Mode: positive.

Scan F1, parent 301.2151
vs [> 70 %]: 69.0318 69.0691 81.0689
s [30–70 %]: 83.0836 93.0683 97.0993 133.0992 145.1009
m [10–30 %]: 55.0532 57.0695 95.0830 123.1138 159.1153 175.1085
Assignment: Assigned ions: 145.1009 C11H13+, 81.0689 C6H9+, 69.0691 C5H9+. Ion formula C20H29O2+; adduct and structure open. Some main peaks are unassigned, so the spectrum may be mixed. It comes off at 641 s.

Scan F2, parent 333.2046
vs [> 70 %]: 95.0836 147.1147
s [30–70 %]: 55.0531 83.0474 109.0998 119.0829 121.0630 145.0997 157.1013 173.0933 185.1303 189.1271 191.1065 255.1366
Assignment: Peaks explained: 191.1065 C12H15O2+, 189.1271 C13H17O+, 157.1013 C12H13+. Ion formula C20H29O4+; adduct and structure open. Some main peaks are unassigned, so the spectrum may be mixed. It comes off at 641 s.

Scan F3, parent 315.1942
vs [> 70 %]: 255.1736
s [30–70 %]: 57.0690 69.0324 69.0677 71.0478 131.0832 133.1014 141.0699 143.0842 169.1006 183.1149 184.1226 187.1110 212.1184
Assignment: Losses from the precursor: C2H4O2 to 255.1736. Fragment formulas: 255.1736 C18H23O+, 169.1006 C13H13+. Ion formula C20H27O3+; adduct and structure open. It comes off at 642 s.

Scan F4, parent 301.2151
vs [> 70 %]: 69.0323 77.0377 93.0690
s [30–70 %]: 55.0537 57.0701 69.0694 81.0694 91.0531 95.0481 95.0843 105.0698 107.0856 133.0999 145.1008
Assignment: Fragment formulas: 107.0856 C8H11+, 93.0690 C7H9+, 81.0694 C6H9+, 77.0377 C6H5+, 69.0694 C5H9+, 57.0701 C4H9+. Ion formula C20H29O2+; adduct and structure open. It comes off at 642 s.

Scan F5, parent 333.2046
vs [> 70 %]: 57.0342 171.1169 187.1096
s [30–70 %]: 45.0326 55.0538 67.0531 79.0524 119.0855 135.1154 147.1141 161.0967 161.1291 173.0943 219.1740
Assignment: Main product ions: 219.1740 C15H23O+, 171.1169 C13H15+, 161.0967 C11H13O+, 57.0342 C3H5O+. Ion formula C20H29O4+; adduct and structure open. It comes off at 642 s.

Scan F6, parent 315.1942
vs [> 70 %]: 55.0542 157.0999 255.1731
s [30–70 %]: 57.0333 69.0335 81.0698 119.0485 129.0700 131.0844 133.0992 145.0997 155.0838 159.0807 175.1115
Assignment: Ion formula C20H27O3+; adduct and structure open. It comes off at 643 s.

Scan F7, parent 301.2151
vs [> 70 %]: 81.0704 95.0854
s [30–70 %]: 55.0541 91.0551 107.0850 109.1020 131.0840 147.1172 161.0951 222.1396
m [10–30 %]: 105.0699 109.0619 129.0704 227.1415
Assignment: Assigned ions: 147.1172 C11H15+, 107.0850 C8H11+, 95.0854 C7H11+, 91.0551 C7H7+, 81.0704 C6H9+, 55.0541 C4H7+. Likely formula C20H28O2 ([M+H]+, ion C20H29O2+). It comes off at 643 s.

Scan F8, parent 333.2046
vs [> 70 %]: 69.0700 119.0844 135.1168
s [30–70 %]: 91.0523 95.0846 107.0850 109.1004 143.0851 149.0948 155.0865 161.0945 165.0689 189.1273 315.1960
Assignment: Losses from the precursor: H2O to 315.1960. Assigned ions: 315.1960 C20H27O3+, 135.1168 C10H15+, 109.1004 C8H13+, 107.0850 C8H11+, 95.0846 C7H11+, 69.0700 C5H9+. Ion formula C20H29O4+; adduct and structure open. It comes off at 643 s.

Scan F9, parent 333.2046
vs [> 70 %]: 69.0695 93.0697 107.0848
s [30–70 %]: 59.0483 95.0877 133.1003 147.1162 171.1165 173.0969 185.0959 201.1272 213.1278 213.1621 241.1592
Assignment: Assigned ions: 107.0848 C8H11+, 93.0697 C7H9+, 69.0695 C5H9+. Likely formula C20H28O4 ([M+H]+, ion C20H29O4+). It comes off at 645 s.
Ranked candidates for C20H28O4 [M+H]+: Dehydroandrographolide, C=C1CCC2C(C)(CO)C(O)CCC2(C)C1CC=C1C=COC1=O, p=0.10; other, p=0.90

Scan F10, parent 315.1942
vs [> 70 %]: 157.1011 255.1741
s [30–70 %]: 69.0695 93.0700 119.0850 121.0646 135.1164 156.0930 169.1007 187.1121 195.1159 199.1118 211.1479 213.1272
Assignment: Losses from the precursor: C2H4O2 to 255.1741. Fragments: 255.1741 C18H23O+, 211.1479 C16H19+, 199.1118 C14H15O+, 187.1121 C13H15O+, 157.1011 C12H13+, 119.0850 C9H11+. Likely 4-Oxoretinoic acid, CC(C=CC1=C(C)C(=O)CCC1(C)C)=CC=CC(C)=CC(=O)O (C20H26O3, [M+H]+). It comes off at 646 s.
Ranked candidates: 4-Oxoretinoic acid, CC(C=CC1=C(C)C(=O)CCC1(C)C)=CC=CC(C)=CC(=O)O as [M+H]+, p=0.78; COC(=O)C1(C)CCCC2(C)C3=CC(=O)OC(C(C)C)C3=CCC12 as [M+H-H2O]+, p=0.06; DACP analog of retinoic acid, CC(=O)C1=C(C=CC(C)=CC=CC(C)=CC(=O)O)C(C)(C)CC1 as [M+H]+, p=0.05; CC(=O)C=CC=C(C)C=C=C1C(C)(C)CC(OC(C)=O)CC1(C)O as [M+H-H2O]+, p=0.04; other, p=0.07

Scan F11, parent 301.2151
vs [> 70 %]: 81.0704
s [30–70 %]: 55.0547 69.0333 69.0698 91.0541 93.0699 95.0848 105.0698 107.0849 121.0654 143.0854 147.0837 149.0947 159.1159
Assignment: Fragment formulas: 121.0654 C8H9O+, 81.0704 C6H9+. Likely formula C20H28O2 ([M+H]+, ion C20H29O2+). It comes off at 646 s.
Ranked candidates for C20H28O2 [M+H]+: Etynodiol, C#CC1(O)CCC2C3CCC4=CC(O)CCC4C3CCC21C, p=0.12; CC(C)(O)c1ccc2c(c1)CCC1C(C)(C)C(=O)CCC21C, p=0.06; Villosin, C=C1CCC2C(C)(C)CCCC2(C)C1C=CC1=CCOC1=O, p=0.04; Yunnancoronarin A, C=C1CC(O)C2C(C)(C)CCCC2(C)C1C=Cc1ccoc1, p=0.03; other, p=0.75

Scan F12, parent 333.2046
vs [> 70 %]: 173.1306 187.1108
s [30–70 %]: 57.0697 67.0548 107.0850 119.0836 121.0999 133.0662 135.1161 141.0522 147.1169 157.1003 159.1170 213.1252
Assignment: Assigned ions: 157.1003 C12H13+, 147.1169 C11H15+, 135.1161 C10H15+, 107.0850 C8H11+, 67.0548 C5H7+, 57.0697 C4H9+. Ion formula C20H29O4+; adduct and structure open. It comes off at 646 s.

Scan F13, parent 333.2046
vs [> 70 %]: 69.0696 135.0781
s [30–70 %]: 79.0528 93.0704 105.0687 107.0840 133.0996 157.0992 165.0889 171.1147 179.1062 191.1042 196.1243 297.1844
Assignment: Losses from the precursor: 2 H2O to 297.1844. Fragments: 297.1844 C20H25O2+, 179.1062 C11H15O2+, 93.0704 C7H9+, 69.0696 C5H9+. Likely formula C20H28O4 ([M+H]+, ion C20H29O4+). It comes off at 647 s.

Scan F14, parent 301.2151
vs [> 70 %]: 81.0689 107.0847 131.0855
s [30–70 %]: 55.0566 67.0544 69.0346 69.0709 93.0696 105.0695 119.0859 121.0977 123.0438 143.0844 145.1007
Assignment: Assigned ions: 145.1007 C11H13+, 131.0855 C10H11+, 119.0859 C9H11+, 107.0847 C8H11+, 105.0695 C8H9+, 93.0696 C7H9+. Ion formula C20H29O2+; adduct and structure open. It comes off at 648 s.

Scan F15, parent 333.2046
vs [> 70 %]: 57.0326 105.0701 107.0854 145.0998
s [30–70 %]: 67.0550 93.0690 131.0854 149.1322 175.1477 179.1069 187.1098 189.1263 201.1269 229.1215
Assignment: Fragment formulas: 175.1477 C13H19+, 149.1322 C11H17+, 107.0854 C8H11+, 105.0701 C8H9+, 93.0690 C7H9+, 57.0326 C3H5O+. Likely formula C20H28O4 ([M+H]+, ion C20H29O4+). It comes off at 650 s.
Ranked candidates for C20H28O4 [M+H]+: Marrubiin, CC1CC2OC(=O)C3(C)CCCC(C)(C23)C1(O)CCc1ccoc1, p=0.16; CC1=C(C=O)CC2C1(C)CCC(C)C2(C)CCC1=CC(=O)OC1O, p=0.03; CC1CCC2C3(C)CCCC2(OC3=O)C1(C)CCC1=CC(=O)OC1, p=0.03; other, p=0.78

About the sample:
Organism or sample type: Sandwithia guyanensis
Mass spectrometer: 6520 Quadrupole Time-of-Flight LC/MS
Preparation in this study: Bark extract fractionated chromatographically; fractions analysed by LC-MS/MS in positive mode on an Agilent 6520 QTOF.
Study design: Untargeted LC-MS/MS profiling of a Sandwithia guyanensis bark extract and its chromatographic fractions. The runs are fractions of one extract, so no group comparison is designed.
Material: bark
Fraction: F6
Project: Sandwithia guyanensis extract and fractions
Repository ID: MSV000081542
